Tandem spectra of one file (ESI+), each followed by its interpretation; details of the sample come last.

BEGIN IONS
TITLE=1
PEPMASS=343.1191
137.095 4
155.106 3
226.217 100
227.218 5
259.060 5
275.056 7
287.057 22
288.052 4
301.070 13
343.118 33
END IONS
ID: The ion is C19H19O6+. This scan alone may not settle the call. Some main peaks are unassigned, so the spectrum may be mixed. tR 4.0 min.

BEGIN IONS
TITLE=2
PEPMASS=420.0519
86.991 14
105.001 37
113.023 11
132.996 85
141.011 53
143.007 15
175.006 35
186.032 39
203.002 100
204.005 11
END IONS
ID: Fragments with one fitting formula: 113.023 C5H5O3+. Ranked ion formulas (unconfirmed): C14H18N3O8S2+ 0.38. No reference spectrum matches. tR 3.1 min.

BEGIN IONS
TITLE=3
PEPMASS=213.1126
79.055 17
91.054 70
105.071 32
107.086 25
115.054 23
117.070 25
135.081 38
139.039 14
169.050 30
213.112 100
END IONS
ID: Ion C11H17O4+, likely [M+H]+ of C11H16O4; structure open. This scan alone may not settle the call. Estimated probability 0.89. tR 3.0 min.
Chance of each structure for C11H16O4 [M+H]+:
6-(s-butyl)-5-(hydroxymethyl)-4-methoxy-2h-pyran-2-one, CCC(C)c1oc(=O)cc(OC)c1CO (0.25)
5-(1-hydroxybutyl)-4-methoxy-6-methyl-2H-pyran-2-one, CCCC(O)c1c(OC)cc(=O)oc1C (0.03)
not listed (0.72)
Peak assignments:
79.055 C6H7+
91.054 C7H7+
105.071 C8H9+
107.086 C8H11+
115.054 C9H7+ (C2H10O4 lost)
117.070 C9H9+ (C2H8O4 lost)
135.081 C9H11O+ (C2H6O3 lost)
139.039 C7H7O3+ (C4H10O lost)
169.050 C8H9O4+ (C3H8 lost)
213.112 C11H17O4+ (precursor)

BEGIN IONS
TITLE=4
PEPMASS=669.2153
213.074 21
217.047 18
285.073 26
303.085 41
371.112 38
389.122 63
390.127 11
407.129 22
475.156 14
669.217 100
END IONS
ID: [M+Na]+ of C32H38O14; a weak lead is CC1CC(=O)OC(C)Cc2cc(O)cc(O)c2C(=O)OC(C)CC(=O)OC(C)Cc2cc(O)cc(O)c2C(=O)OC(C)CC(=O)O1 or something close to it. Estimated probability 0.51. tR 4.8 min.
Chance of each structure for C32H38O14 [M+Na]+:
CC1CC(=O)OC(C)Cc2cc(O)cc(O)c2C(=O)OC(C)CC(=O)OC(C)Cc2cc(O)cc(O)c2C(=O)OC(C)CC(=O)O1 (0.32)
Obuticin, CC1CC(=O)OC(C)Cc2cc(O)cc(O)c2C(=O)OC(C)Cc2cc(O)cc(O)c2C(=O)OC(C)CC(=O)OC(C)CC(=O)O1 (0.14)
not listed (0.54)
Peak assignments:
217.047 C10H10NaO4+
407.129 C18H24NaO9+
669.217 C32H38NaO14+ (precursor)

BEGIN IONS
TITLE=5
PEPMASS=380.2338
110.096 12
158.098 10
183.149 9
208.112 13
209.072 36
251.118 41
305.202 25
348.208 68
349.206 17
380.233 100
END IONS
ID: Ion C23H30N3O2+, likely [M+H]+ of C23H29N3O2; structure open. Estimated probability 0.89. tR 3.2 min.
Peak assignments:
110.096 C7H12N+
183.149 C10H19N2O+
208.112 C15H14N+
251.118 C16H15N2O+
305.202 C21H25N2+ (C2H5NO2 lost)
348.208 C22H26N3O+ (CH4O lost)
380.233 C23H30N3O2+ (precursor)

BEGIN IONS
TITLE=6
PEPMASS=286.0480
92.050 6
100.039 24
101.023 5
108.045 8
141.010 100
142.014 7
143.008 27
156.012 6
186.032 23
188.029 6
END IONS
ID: Fragments with one fitting formula: 101.023 C4H5O3+, 100.039 C4H6NO2+, 92.050 C6H6N+. Ranked ion formulas (unconfirmed): C10H12N3O5S+ 0.35. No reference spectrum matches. tR 2.8 min.

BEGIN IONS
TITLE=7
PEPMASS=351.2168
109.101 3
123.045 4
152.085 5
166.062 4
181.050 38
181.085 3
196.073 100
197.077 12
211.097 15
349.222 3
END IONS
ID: Best ion formula, uncertain: C20H31O5+. Estimated probability 0.68. tR 5.3 min.
Peak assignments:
181.050 C9H9O4+
211.097 C11H15O4+

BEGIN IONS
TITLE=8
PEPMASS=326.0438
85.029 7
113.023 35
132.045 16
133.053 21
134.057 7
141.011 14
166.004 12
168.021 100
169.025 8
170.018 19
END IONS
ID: Ranked ion formulas (unconfirmed): C12H12N3O6S+ 0.67. Top candidate: [M+H]+ of C12H11N3O6S. Assuming C12H12N3O6S+: peaks explained: 168.021 C6H6N3OS+, 141.011 C5H5N2OS+, 132.045 C8H6NO+, 113.023 C5H5O3+, 85.029 C4H5O2+. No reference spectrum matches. tR 3.1 min.

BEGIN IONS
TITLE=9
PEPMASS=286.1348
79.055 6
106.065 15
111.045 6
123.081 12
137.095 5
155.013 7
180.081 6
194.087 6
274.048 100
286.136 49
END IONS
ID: Fragments with one fitting formula: 111.045 C6H7O2+, 106.065 C7H8N+, 79.055 C6H7+. No formula scored well. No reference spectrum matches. tR 3.5 min.

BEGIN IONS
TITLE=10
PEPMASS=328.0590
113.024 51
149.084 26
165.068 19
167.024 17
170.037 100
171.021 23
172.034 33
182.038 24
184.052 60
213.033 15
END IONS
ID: Ion C14H15ClNO6+, likely [M+H]+ of C14H14ClNO6; structure open. Estimated probability 0.81. tR 3.2 min.
Chance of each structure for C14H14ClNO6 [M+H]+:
xylariamide A, COC(=O)C=CC(=O)NC(Cc1ccc(O)c(Cl)c1)C(=O)O (0.43)
not listed (0.57)
Peak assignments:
113.024 C5H5O3+
170.037 C8H9ClNO+
171.021 C8H8ClO2+
182.038 C9H9ClNO+
184.052 C9H11ClNO+

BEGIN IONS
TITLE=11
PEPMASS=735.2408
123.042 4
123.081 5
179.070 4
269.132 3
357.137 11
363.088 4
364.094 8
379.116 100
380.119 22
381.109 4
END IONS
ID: Best ion formula, uncertain: C40H40NaO12+. Estimated probability 0.58. tR 5.0 min.
Peak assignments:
123.081 C8H11O+
357.137 C13H25O11+

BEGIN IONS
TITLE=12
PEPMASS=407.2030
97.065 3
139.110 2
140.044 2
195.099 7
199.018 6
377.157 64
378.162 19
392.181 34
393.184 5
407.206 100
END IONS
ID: Ranked ion formulas (unconfirmed): C20H32NaO7+ 0.09. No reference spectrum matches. tR 3.9 min.

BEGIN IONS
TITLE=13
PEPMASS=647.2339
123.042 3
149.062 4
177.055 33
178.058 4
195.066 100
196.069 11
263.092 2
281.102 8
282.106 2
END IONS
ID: Best ion formula, uncertain: C32H39O14+. Estimated probability 0.65. tR 4.7 min.
Chance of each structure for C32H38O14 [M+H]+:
CC1CC(=O)OC(C)Cc2cc(O)cc(O)c2C(=O)OC(C)CC(=O)OC(C)Cc2cc(O)cc(O)c2C(=O)OC(C)CC(=O)O1 (0.35)
Obuticin, CC1CC(=O)OC(C)Cc2cc(O)cc(O)c2C(=O)OC(C)Cc2cc(O)cc(O)c2C(=O)OC(C)CC(=O)OC(C)CC(=O)O1 (0.16)
not listed (0.49)
Peak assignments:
177.055 C10H9O3+
195.066 C10H11O4+
281.102 C14H17O6+

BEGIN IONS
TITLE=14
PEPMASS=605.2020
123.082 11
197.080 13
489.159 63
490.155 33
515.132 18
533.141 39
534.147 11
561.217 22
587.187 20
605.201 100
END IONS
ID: Precursor loses H2O to 587.187. Ranked ion formulas (unconfirmed): C34H29N4O7+ 0.17. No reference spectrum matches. tR 4.4 min.

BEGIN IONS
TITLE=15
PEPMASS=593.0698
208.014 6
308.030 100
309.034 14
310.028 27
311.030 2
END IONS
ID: Best ion formula, uncertain: C24H24Cl2N2NaO10+. Estimated probability 0.78. tR 2.8 min.

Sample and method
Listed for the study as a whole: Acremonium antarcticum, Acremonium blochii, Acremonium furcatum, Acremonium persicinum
MS platform: impact HD
Preparation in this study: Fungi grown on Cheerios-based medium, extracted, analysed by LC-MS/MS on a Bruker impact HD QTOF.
Method: LC-MS/MS, Bruker impact HD
Medium: Cheerios-based medium
Data set: Metabolomic fungi samples grown on a Cheerios-based medium
MassIVE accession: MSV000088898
